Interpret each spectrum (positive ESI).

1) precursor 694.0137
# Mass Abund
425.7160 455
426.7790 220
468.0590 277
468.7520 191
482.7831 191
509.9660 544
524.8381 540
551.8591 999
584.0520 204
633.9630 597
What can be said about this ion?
Likely inorganic or metal-containing ion. Retention 33.4 min.

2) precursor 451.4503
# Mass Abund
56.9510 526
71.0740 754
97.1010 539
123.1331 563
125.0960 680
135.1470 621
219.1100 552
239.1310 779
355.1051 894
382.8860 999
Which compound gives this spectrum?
No confident formula. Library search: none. Retention 33.4 min.

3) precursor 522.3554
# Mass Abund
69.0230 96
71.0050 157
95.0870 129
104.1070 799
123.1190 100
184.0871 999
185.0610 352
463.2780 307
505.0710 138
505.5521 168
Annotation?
Tentative composition C26H53NO7P+. Retention 33.6 min.
Peak formulas, by exact mass: m/z 104.1070 C5H14NO+; m/z 184.0871 C13H12O+•

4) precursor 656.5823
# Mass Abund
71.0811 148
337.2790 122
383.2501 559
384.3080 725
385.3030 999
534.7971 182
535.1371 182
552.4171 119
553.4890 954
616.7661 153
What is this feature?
Tentative composition C39H78NO6+. Much of the strong signal is not assigned to this ion. Retention 33.5 min.

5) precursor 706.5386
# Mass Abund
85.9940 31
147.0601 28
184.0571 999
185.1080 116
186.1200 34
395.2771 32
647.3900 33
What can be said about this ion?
Tentative composition C38H77NO8P+. Retention 33.6 min.

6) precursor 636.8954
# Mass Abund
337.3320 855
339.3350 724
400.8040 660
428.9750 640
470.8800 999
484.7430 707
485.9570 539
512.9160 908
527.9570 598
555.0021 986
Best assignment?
Likely inorganic or metal-containing ion. Retention 33.5 min.

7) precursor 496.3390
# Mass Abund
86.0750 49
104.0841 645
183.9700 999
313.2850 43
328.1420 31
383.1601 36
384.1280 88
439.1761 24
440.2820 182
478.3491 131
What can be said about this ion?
Tentative composition C24H51NO7P+. A better scan would help confirm this. Much of the strong signal is not assigned to this ion. Retention 33.5 min.

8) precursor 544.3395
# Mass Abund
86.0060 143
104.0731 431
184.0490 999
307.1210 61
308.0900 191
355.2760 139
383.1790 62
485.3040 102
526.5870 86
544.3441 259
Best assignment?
Tentative composition C28H51NO7P+. Retention 33.5 min.

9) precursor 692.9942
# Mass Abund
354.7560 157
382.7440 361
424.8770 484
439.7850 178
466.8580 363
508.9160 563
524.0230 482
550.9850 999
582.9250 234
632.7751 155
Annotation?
Likely inorganic or metal-containing ion. Retention 33.6 min.

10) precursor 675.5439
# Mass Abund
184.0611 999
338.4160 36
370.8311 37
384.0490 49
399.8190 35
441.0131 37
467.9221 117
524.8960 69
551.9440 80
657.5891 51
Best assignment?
Tentative composition C37H76N2O6P+. Retention 33.6 min.

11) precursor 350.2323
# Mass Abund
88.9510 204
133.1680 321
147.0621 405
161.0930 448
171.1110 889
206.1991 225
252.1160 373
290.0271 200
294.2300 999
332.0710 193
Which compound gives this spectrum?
Tentative composition C20H32NO4+. Much of the strong signal is not assigned to this ion. Retention 33.6 min.

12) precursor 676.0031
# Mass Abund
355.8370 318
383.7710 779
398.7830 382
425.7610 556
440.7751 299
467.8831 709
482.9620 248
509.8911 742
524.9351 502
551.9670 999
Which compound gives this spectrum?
Likely inorganic or metal-containing ion. Retention 33.4 min.

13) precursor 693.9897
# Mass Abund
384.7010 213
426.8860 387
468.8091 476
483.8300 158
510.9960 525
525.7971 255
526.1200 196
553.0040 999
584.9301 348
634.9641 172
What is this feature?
Likely inorganic or metal-containing ion. Retention 33.5 min.

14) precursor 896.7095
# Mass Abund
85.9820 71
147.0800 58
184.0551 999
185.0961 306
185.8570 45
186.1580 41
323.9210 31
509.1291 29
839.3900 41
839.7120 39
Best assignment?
Tentative composition C52H99NO8P+. A better scan would help confirm this. Much of the strong signal is not assigned to this ion. Retention 33.4 min.

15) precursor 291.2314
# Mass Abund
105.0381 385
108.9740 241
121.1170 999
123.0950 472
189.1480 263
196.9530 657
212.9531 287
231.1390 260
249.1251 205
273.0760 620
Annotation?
No confident formula. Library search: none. Retention 33.4 min.

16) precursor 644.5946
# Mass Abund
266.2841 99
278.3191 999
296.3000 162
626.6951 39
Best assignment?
Composition C40H79NNaO3+; not identified further. This ion alone may not settle the call. Much of the strong signal is not assigned to this ion. Retention 33.5 min.

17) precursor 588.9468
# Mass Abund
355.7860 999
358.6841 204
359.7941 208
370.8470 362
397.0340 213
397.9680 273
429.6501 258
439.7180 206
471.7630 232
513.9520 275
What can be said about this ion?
Likely inorganic or metal-containing ion. Retention 33.5 min.

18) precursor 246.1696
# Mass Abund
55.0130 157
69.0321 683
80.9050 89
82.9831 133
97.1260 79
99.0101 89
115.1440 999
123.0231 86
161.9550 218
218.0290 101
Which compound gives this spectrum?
Tentative composition C12H24NO4+. Much of the strong signal is not assigned to this ion. Retention 33.4 min.

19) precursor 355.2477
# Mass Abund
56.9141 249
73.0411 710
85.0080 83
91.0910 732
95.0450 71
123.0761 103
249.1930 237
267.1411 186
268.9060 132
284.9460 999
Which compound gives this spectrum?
Likely siloxane background ion. A better scan would help confirm this. Retention 33.4 min.

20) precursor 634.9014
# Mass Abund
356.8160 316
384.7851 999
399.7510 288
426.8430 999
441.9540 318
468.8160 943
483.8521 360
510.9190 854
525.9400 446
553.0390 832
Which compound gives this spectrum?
Likely inorganic or metal-containing ion. Retention 33.5 min.

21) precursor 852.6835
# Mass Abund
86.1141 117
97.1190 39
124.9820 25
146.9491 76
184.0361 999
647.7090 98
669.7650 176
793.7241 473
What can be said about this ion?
Ion C50H95NO7P+, likely [M+H]+ of C50H94NO7P; structure open. A better scan would help confirm this. Retention 33.6 min.
Peak formulas, by exact mass: m/z 184.0361 C4H11NO5P+

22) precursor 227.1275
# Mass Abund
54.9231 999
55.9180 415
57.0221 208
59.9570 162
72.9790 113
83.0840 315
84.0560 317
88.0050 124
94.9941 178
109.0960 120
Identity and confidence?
Composition C12H19O4+; not identified further. A better scan would help confirm this. Much of the strong signal is not assigned to this ion. Retention 33.4 min.

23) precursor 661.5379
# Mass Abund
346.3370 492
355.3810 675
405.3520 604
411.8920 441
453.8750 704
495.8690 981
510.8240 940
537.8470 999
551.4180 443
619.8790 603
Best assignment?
Composition C39H74NaO6+; not identified further. This ion alone may not settle the call. Retention 33.5 min.

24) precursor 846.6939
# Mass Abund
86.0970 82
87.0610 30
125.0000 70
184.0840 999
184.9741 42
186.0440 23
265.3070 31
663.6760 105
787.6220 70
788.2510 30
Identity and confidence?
Tentative composition C48H97NO8P+. Much of the strong signal is not assigned to this ion. Retention 33.4 min.

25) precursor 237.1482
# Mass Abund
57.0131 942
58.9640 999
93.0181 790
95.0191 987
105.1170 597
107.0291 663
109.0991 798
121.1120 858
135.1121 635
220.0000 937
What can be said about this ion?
No confident formula. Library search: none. Retention 33.4 min.

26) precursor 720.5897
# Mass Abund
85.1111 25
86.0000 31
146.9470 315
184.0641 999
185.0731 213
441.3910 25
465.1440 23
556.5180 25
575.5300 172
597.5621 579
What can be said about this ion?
Tentative composition C40H83NO7P+. Retention 33.4 min.
Peak formulas, by exact mass: m/z 146.9470 C3O5P+

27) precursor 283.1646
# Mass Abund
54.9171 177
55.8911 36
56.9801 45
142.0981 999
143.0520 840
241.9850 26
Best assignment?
Tentative composition C14H23N2O4+. A better scan would help confirm this. Much of the strong signal is not assigned to this ion. Retention 33.4 min.

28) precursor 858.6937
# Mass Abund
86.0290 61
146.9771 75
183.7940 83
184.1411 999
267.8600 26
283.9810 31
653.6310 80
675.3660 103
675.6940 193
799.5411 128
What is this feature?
Composition C49H97NO8P+; not identified further. A better scan would help confirm this. Much of the strong signal is not assigned to this ion. Retention 33.4 min.

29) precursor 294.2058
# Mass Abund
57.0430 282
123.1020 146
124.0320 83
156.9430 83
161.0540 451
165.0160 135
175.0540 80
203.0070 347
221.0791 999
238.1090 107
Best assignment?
Tentative composition C17H28NO3+. This ion alone may not settle the call. Much of the strong signal is not assigned to this ion. Retention 33.5 min.

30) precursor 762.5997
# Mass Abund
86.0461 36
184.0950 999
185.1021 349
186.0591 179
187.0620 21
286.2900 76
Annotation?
Tentative composition C42H85NO8P+. A better scan would help confirm this. Retention 33.4 min.

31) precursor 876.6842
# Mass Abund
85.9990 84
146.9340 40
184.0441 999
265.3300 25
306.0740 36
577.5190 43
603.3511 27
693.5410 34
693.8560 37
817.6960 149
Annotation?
Tentative composition C52H95NO7P+. Retention 33.5 min.

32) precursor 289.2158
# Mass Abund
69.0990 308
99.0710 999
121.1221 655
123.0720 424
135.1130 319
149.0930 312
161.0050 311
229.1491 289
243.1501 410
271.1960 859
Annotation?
No confident formula. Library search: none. Retention 33.4 min.

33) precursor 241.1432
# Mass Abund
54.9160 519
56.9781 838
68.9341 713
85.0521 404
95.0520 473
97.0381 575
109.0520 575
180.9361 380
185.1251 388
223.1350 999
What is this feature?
No confident formula. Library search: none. Retention 33.6 min.

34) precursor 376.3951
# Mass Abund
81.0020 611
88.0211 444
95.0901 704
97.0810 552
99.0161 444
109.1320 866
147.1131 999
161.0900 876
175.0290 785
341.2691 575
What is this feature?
No confident formula. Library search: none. Retention 33.5 min.

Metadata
Organism: Homo sapiens
Mass spectrometer: Orbitrap Eclipse
Method: MS/MS in quadrupole linear ion trap
Material: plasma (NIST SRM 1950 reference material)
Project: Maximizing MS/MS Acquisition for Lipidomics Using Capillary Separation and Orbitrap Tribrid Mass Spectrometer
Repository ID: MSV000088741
